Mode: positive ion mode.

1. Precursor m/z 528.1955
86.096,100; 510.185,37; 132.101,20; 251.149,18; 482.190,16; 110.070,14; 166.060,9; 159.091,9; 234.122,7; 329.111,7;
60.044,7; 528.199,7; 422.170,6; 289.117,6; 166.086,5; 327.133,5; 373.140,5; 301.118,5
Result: Losses from the precursor: CH2O2 to 482.190. By mass alone: 166.086 C9H12NO2+, 159.091 C10H11N2+, 132.101 C6H14NO2+, 110.070 C5H8N3+, 86.096 C5H12N+, 60.044 C2H6NO+. Possible markers: 86.096 (leucine or isoleucine immonium). Formula: undetermined. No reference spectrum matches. It comes off at 733 s.

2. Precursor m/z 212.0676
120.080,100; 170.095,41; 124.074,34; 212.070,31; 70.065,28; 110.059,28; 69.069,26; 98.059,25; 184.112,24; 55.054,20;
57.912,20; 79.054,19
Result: [M+Na]+ of C11H11NO2; best candidate, uncertain: Indole-3-propionic acid, O=C(O)CCc1c[nH]c2ccccc12. Another ion of the same compound would help confirm this. It comes off at 735 s.
Assigned peaks: 124.074 C7H10NO+ (C4HNaO lost); 120.080 C8H10N+ (C3HNaO2 lost); 110.059 C6H8NO+; 98.059 C5H8NO+; 79.054 C6H7+; 70.065 C4H8N+; 69.069 C5H9+; 55.054 C4H7+

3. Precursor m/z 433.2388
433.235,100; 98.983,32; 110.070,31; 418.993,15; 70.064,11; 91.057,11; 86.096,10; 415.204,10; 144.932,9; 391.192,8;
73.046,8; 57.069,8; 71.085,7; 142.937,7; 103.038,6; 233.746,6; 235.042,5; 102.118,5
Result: Losses from the precursor: C3H6 to 391.192. By mass alone: 110.070 C5H8N3+, 103.038 C4H7O3+, 86.096 C5H12N+, 71.085 C5H11+, 70.064 C4H8N+, 57.069 C4H9+. Possible markers: 110.070 (histidine immonium), 86.096 (leucine or isoleucine immonium), 70.064 (proline immonium). Formula: undetermined. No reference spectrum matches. It comes off at 733 s.

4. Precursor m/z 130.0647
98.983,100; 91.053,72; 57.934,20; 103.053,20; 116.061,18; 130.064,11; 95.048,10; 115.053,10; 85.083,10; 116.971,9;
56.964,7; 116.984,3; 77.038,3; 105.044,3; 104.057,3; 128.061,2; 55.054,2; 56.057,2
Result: Composition C9H8N+; not identified further. This scan alone may not settle the call. Much of the strong signal is not assigned to this ion. It comes off at 735 s.

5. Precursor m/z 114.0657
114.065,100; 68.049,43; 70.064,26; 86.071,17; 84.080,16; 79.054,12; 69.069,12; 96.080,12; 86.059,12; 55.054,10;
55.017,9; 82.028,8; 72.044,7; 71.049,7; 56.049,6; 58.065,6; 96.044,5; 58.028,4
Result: Ion C4H8N3O+, likely [M+H]+ of C4H7N3O; structure open. It comes off at 735 s.

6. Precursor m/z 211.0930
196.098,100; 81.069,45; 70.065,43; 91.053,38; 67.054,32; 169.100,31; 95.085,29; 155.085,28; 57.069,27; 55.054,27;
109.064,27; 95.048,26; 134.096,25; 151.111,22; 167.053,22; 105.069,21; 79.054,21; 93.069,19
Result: By mass alone: 134.096 C9H12N+, 95.085 C7H11+, 81.069 C6H9+, 70.065 C4H8N+, 67.054 C5H7+, 57.069 C4H9+, 55.054 C4H7+. Possible markers: 70.065 (proline immonium). Formula: undetermined. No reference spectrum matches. It comes off at 733 s.

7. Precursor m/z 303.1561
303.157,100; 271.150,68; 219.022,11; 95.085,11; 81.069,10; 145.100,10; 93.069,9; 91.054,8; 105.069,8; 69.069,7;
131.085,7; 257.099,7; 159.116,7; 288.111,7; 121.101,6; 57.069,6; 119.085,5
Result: By mass alone: 159.116 C12H15+, 145.100 C11H13+, 131.085 C10H11+, 121.101 C9H13+, 119.085 C9H11+, 105.069 C8H9+, 95.085 C7H11+, 93.069 C7H9+, 91.054 C7H7+, 81.069 C6H9+, 69.069 C5H9+, 57.069 C4H9+. Formula: undetermined. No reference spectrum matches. It comes off at 734 s.

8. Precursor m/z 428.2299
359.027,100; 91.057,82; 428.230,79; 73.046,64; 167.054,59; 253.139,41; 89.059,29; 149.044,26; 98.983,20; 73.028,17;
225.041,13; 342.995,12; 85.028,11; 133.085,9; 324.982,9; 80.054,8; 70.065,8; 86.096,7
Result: Reads as siloxane background ion. It comes off at 735 s.

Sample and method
Organism or sample type: Homo sapiens
MS platform: Orbitrap Fusion Lumos
Study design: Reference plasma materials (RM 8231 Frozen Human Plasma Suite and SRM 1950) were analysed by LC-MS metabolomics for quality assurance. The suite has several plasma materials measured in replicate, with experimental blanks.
This injection: extract: cold ethanol protein precipitation; group: suite 3 material A; material: plasma (NIST RM 8231 suite); method: C18 HSS T3, positive mode
Project: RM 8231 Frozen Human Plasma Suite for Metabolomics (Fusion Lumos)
